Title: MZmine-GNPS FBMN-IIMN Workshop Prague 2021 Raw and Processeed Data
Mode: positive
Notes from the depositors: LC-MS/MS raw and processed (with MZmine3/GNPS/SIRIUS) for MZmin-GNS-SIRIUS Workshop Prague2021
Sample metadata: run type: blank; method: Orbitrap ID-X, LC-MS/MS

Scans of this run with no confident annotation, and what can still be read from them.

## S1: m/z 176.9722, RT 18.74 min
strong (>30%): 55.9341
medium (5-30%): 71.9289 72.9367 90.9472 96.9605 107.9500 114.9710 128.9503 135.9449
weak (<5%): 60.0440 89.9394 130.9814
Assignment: Reads as inorganic or metal-containing ion.

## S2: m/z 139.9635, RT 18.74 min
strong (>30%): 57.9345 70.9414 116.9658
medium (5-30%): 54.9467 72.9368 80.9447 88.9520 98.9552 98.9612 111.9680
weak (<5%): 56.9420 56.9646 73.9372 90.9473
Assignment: Reads as inorganic or metal-containing ion.

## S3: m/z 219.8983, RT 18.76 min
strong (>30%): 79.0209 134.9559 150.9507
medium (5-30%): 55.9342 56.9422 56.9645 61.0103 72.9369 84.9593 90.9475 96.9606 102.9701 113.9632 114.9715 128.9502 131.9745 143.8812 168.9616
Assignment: Reads as inorganic or metal-containing ion.

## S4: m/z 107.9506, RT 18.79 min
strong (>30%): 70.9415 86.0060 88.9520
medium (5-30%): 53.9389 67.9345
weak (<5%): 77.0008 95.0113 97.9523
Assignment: Reads as inorganic or metal-containing ion.

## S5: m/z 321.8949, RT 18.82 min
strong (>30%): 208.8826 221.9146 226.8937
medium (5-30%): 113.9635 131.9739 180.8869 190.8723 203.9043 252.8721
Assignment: Reads as inorganic or metal-containing ion.

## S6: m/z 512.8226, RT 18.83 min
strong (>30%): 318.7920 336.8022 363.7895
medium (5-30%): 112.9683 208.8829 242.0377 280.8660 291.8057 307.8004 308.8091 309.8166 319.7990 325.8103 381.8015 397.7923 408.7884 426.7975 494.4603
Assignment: Reads as inorganic or metal-containing ion.

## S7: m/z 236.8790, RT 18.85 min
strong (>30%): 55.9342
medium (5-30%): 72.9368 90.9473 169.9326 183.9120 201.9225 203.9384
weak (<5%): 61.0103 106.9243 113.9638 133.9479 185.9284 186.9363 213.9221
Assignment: Reads as inorganic or metal-containing ion.

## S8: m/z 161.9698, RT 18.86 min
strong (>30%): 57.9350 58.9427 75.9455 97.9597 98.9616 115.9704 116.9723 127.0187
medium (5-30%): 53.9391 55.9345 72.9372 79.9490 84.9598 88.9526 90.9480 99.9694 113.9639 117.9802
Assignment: Reads as inorganic or metal-containing ion.
